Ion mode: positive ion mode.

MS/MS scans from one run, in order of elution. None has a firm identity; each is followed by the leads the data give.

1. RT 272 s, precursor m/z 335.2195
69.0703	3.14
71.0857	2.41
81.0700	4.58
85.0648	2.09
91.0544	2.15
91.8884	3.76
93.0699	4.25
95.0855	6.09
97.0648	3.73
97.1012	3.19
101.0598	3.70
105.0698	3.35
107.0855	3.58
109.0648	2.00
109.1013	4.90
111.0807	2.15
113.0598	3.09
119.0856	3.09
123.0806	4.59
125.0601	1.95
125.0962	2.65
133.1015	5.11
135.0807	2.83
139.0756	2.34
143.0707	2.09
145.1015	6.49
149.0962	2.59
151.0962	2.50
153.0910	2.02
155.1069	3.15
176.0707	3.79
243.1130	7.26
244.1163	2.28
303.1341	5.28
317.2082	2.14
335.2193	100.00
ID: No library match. No confident formula. Mass differences fit H2O to 317.2082. Small ions: 155.1069 C9H15O2+, 143.0707 C7H11O3+, 139.0756 C8H11O2+, 135.0807 C9H11O+, 133.1015 C10H13+, 125.0962 C8H13O+, 125.0601 C7H9O2+, 123.0806 C8H11O+, 119.0856 C9H11+, 113.0598 C6H9O2+, 111.0807 C7H11O+, 109.1013 C8H13+, 109.0648 C7H9O+, 107.0855 C8H11+, 105.0698 C8H9+, 101.0598 C5H9O2+, 97.1012 C7H13+, 97.0648 C6H9O+, 95.0855 C7H11+, 93.0699 C7H9+, 91.0544 C7H7+, 85.0648 C5H9O+, 81.0700 C6H9+, 71.0857 C5H11+, 69.0703 C5H9+. Often a marker: 91.0544 (benzyl or tropylium); isomers are possible.

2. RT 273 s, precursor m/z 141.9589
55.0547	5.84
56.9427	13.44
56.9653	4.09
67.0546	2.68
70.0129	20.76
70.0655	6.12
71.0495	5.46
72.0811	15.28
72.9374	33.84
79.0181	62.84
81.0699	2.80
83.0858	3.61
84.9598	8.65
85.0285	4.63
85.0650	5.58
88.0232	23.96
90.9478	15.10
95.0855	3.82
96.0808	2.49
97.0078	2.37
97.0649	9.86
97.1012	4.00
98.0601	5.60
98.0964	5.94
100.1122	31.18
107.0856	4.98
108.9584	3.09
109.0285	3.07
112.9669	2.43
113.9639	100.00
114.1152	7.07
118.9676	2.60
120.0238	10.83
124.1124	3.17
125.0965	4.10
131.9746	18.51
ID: Likely iron adduct ion: FeC3H4NO2+. Confidence 0.97.

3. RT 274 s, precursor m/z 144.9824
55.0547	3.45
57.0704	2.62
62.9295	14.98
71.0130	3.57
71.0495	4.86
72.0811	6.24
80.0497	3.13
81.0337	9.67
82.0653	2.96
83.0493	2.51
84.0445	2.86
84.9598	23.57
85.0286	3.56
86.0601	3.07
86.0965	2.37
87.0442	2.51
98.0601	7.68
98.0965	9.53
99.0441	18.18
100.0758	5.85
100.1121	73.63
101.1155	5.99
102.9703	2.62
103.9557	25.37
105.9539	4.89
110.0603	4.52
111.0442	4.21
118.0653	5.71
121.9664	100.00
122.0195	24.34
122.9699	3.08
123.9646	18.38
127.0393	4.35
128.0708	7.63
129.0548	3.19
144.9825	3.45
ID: Reads as inorganic or metal-containing ion. This scan alone may not settle the call. Confidence 0.78.

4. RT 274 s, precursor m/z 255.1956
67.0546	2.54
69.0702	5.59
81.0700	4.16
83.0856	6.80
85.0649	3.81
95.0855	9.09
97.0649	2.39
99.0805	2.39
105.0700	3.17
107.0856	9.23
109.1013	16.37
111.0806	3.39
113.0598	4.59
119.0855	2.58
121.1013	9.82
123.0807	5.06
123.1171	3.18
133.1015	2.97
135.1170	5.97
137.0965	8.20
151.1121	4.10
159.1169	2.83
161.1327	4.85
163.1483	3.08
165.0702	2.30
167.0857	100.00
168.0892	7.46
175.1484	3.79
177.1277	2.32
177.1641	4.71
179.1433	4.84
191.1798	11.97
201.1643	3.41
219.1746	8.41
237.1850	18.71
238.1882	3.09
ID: Likely formula C15H26O3 ([M+H]+, ion C15H27O3+). Some main peaks are unassigned, so the spectrum may be mixed.

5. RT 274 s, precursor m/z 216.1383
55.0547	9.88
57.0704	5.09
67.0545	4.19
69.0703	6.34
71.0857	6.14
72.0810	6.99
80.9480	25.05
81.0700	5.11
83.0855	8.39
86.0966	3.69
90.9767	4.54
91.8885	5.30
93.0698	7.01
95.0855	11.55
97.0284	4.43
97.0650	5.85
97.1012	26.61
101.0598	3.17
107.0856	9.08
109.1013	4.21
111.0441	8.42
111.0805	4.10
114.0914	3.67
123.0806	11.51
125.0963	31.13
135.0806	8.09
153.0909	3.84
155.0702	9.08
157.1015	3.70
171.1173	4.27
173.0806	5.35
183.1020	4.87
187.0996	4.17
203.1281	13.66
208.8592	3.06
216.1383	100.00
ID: Likely formula C14H17NO ([M+H]+, ion C14H18NO+). Confidence 0.75.
Annotated peaks: 55.0547 C4H7+ | 57.0704 C4H9+ | 67.0545 C5H7+ | 69.0703 C5H9+ | 71.0857 C5H11+ | 72.0810 C4H10N+ | 81.0700 C6H9+ | 83.0855 C6H11+ | 86.0966 C5H12N+ | 93.0698 C7H9+ | 95.0855 C7H11+ | 97.0650 C6H9O+ | 97.1012 C7H13+ | 107.0856 C8H11+ | 109.1013 C8H13+ | 111.0805 C7H11O+ | 114.0914 C6H12NO+ | 123.0806 C8H11O+ loss of C6H7N | 125.0963 C8H13O+ loss of C6H5N | 135.0806 C9H11O+ loss of C5H7N | 157.1015 C12H13+ loss of C2H5NO | 171.1173 C13H15+ loss of CH3NO | 187.0996 C12H13NO+• | 216.1383 C14H18NO+ precursor

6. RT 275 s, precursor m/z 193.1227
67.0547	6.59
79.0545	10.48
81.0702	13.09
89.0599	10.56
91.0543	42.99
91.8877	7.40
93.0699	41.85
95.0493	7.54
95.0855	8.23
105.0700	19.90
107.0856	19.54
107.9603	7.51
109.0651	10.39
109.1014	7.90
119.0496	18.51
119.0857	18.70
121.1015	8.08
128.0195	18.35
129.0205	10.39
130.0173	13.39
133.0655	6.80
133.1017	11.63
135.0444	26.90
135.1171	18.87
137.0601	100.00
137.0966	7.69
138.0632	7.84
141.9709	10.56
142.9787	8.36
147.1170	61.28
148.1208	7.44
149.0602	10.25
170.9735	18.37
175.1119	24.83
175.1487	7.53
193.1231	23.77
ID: [M+H]+ of C12H16O2; best candidate, uncertain: Senkyunolide A, CCCCC1OC(=O)C2=C1CCC=C2. Confidence 0.55.
Annotated peaks: 67.0547 C5H7+ | 79.0545 C6H7+ | 81.0702 C6H9+ | 91.0543 C7H7+ | 93.0699 C7H9+ | 95.0493 C6H7O+ loss of C6H10O | 95.0855 C7H11+ loss of C5H6O2 | 105.0700 C8H9+ loss of C4H8O2 | 107.0856 C8H11+ loss of C4H6O2 | 109.0651 C7H9O+ loss of C5H8O | 109.1014 C8H13+ loss of C4H4O2 | 119.0496 C8H7O+ loss of C4H10O | 119.0857 C9H11+ loss of C3H6O2 | 121.1015 C9H13+ loss of C3H4O2 | 133.0655 C9H9O+ loss of C3H8O | 133.1017 C10H13+ loss of C2H4O2 | 135.0444 C8H7O2+ loss of C4H10 | 135.1171 C10H15+ loss of C2H2O2 | 137.0601 C8H9O2+ loss of C4H8 | 137.0966 C9H13O+ loss of C3H4O | 147.1170 C11H15+ loss of CH2O2 | 149.0602 C9H9O2+ loss of C3H8 | 175.1119 C12H15O+ loss of H2O | 193.1231 C12H17O2+ precursor
Structure candidates for C12H16O2 [M+H]+, most likely first: Senkyunolide A, CCCCC1OC(=O)C2=C1CCC=C2, p=0.55 | other, p=0.45

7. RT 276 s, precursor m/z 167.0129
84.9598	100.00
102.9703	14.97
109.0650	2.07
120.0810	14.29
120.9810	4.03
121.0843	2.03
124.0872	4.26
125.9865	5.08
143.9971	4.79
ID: Likely calcium adduct ion: CaC5H7N2O2+. Confidence 0.86.

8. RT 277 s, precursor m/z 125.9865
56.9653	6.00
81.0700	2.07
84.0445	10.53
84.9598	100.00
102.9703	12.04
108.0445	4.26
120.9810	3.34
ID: Likely calcium adduct ion: CaC3H4NO2+. Confidence 0.65.

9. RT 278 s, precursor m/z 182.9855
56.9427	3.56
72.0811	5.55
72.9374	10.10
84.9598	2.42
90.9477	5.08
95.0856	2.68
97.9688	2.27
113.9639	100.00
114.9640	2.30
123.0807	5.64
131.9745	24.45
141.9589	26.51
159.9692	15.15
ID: Reads as inorganic or metal-containing ion. Confidence 0.80.

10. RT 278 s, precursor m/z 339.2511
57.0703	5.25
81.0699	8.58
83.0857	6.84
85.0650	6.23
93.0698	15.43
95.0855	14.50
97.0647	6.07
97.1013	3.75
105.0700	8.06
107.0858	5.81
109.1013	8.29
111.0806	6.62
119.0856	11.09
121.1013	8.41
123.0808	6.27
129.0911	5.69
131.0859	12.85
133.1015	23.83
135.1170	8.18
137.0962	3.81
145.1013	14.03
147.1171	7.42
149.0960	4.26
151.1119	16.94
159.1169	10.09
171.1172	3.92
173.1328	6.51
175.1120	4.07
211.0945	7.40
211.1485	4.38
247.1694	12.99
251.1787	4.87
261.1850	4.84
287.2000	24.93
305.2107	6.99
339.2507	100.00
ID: Likely formula C18H36O4 ([M+Na]+, ion C18H36NaO4+). Likely class: Fatty Acyls. This ion alone may not settle the call. Confidence 0.90.
Annotated peaks: 57.0703 C4H9+ | 81.0699 C6H9+ | 83.0857 C6H11+ | 85.0650 C5H9O+ | 93.0698 C7H9+ | 95.0855 C7H11+ | 97.0647 C6H9O+ | 97.1013 C7H13+ | 105.0700 C8H9+ | 107.0858 C8H11+ | 109.1013 C8H13+ | 111.0806 C7H11O+ | 119.0856 C9H11+ | 121.1013 C9H13+ | 123.0808 C8H11O+ | 129.0911 C7H13O2+ | 131.0859 C10H11+ | 133.1015 C10H13+ | 135.1170 C10H15+ | 137.0962 C9H13O+ | 145.1013 C11H13+ | 147.1171 C11H15+ | 149.0960 C10H13O+ | 151.1119 C10H15O+ | 159.1169 C12H15+ | 173.1328 C13H17+ | 211.0945 C9H16NaO4+ | 339.2507 C18H36NaO4+ precursor

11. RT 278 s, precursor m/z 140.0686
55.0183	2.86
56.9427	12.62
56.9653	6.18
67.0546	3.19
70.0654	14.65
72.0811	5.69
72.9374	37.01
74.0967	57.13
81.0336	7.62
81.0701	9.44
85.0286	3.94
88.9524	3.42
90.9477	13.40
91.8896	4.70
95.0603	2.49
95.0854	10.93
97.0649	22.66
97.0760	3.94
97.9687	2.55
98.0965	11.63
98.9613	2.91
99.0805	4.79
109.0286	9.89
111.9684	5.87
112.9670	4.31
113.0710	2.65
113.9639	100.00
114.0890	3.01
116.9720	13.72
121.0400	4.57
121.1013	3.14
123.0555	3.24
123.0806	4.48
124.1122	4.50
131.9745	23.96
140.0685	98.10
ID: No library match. No confident formula. Small ions: 72.0811 C4H10N+, 70.0654 C4H8N+.

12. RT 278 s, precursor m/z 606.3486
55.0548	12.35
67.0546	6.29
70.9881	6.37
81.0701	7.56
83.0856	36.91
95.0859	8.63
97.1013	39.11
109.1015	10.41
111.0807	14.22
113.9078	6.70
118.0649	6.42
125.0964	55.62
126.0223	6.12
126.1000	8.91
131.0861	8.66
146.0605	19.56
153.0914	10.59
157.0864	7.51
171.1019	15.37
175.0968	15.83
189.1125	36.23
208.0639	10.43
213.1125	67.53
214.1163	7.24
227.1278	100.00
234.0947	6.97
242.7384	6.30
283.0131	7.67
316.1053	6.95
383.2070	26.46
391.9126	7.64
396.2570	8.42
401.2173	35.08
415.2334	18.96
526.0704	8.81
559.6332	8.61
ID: Best ion formula, uncertain: C29H52NO12+.
Annotated peaks: 55.0548 C4H7+ | 67.0546 C5H7+ | 81.0701 C6H9+ | 83.0856 C6H11+ | 95.0859 C7H11+ | 97.1013 C7H13+ | 109.1015 C8H13+ | 111.0807 C7H11O+ | 125.0964 C8H13O+ | 131.0861 C10H11+ | 153.0914 C9H13O2+ | 157.0864 C8H13O3+ | 171.1019 C9H15O3+ | 175.0968 C8H15O4+ | 189.1125 C9H17O4+ | 213.1125 C11H17O4+ | 227.1278 C12H19O4+ | 383.2070 C20H31O7+ | 401.2173 C20H33O8+ | 415.2334 C21H35O8+

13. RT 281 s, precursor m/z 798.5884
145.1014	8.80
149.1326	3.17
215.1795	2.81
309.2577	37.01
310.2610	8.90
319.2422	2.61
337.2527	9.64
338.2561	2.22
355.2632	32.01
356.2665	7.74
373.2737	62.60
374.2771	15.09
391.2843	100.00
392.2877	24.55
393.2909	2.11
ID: Likely 12-Ketolithocholic acid, CC(CCC(=O)O)C1CCC2C3CCC4CC(O)CCC4(C)C3CC(=O)C12C or a close isomer (C24H38O4, [2M+NH4]+). Likely class: Steroids and steroid derivatives. This ion alone may not settle the call. Confidence 0.76.
Annotated peaks: 145.1014 C11H13+ | 309.2577 C23H33+ | 337.2527 C24H33O+ | 355.2632 C24H35O2+ | 373.2737 C24H37O3+ | 391.2843 C24H39O4+

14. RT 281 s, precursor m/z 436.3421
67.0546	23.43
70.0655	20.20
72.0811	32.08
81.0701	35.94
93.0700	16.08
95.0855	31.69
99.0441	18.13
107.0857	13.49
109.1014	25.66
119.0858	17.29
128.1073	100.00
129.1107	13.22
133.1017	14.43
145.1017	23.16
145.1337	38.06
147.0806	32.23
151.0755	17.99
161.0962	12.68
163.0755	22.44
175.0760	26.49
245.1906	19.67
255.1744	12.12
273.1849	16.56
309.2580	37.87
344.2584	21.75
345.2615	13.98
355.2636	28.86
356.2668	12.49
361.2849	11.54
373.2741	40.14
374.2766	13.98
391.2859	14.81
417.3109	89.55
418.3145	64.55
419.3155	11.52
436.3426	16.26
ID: Best ion formula, uncertain: C26H46NO4+. Confidence 0.59.
Annotated peaks: 67.0546 C5H7+ | 81.0701 C6H9+ | 93.0700 C7H9+ | 95.0855 C7H11+ | 99.0441 C5H7O2+ | 107.0857 C8H11+ | 109.1014 C8H13+ | 119.0858 C9H11+ | 133.1017 C10H13+ | 145.1017 C11H13+ | 147.0806 C10H11O+ | 151.0755 C9H11O2+ | 161.0962 C11H13O+ | 163.0755 C10H11O2+ | 175.0760 C11H11O2+ | 245.1906 C17H25O+ | 309.2580 C23H33+ | 355.2636 C24H35O2+ loss of C2H11NO2 | 373.2741 C24H37O3+ loss of C2H9NO | 391.2859 C24H39O4+ loss of C2H7N | 436.3426 C26H46NO4+ precursor

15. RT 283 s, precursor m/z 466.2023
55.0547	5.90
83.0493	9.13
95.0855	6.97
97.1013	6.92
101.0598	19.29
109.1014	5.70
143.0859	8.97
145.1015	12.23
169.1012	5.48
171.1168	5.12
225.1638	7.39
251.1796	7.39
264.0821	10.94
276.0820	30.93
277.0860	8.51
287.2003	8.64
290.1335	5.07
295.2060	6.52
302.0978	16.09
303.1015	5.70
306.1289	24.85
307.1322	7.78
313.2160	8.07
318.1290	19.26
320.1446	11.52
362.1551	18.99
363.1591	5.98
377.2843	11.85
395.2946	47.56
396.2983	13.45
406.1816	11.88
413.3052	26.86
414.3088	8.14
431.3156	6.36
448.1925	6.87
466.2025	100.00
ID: Likely formula C27H28FNO5 ([M+H]+, ion C27H29FNO5+). Confidence 0.76.
Annotated peaks: 55.0547 C4H7+ | 83.0493 C5H7O+ | 95.0855 C7H11+ | 97.1013 C7H13+ | 101.0598 C5H9O2+ | 109.1014 C8H13+ | 145.1015 C11H13+ | 169.1012 C13H13+ | 171.1168 C13H15+ | 225.1638 C17H21+ | 251.1796 C19H23+ | 264.0821 C17H11FNO+ | 276.0820 C18H11FNO+ | 290.1335 C20H17FN+ | 295.2060 C21H27O+ | 302.0978 C20H13FNO+ | 306.1289 C20H17FNO+ | 320.1446 C21H19FNO+ | 406.1816 C25H25FNO3+ loss of C2H4O2 | 448.1925 C27H27FNO4+ loss of H2O | 466.2025 C27H29FNO5+ precursor
Structure candidates, most likely first: CC(C)c1c2c(c(-c3ccc(F)cc3)n1CCC(O)CC(O)CC(=O)O)-c1ccccc1C2=O as [M+H]+ (in silico), p=0.08 | CC(C)c1c(C(=O)O)c(-c2ccccc2)c(-c2ccc(F)cc2)n1CCC(O)CC(O)CC(=O)O as [M+H-H2O]+, p=0.07 | CC(C)c1c(C(=O)O)c(-c2ccccc2)c(-c2ccc(F)cc2)n1CCC1CC(O)CC(=O)O1 as [M+H]+, p=0.03 | other, p=0.82

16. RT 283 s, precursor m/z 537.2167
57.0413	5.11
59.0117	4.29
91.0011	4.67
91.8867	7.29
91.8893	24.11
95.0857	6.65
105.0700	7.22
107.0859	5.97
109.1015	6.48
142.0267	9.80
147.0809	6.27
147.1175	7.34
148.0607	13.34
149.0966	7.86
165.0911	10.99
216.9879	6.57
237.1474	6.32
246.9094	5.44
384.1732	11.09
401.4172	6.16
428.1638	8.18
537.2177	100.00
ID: Likely formula C31H31FN2O4 ([M+Na]+, ion C31H31FN2NaO4+). This ion alone may not settle the call. Confidence 0.79.
Annotated peaks: 95.0857 C7H11+ | 105.0700 C8H9+ | 109.1015 C8H13+ | 148.0607 C5H10NO4+ | 165.0911 C10H13O2+ | 537.2177 C31H31FN2NaO4+ precursor
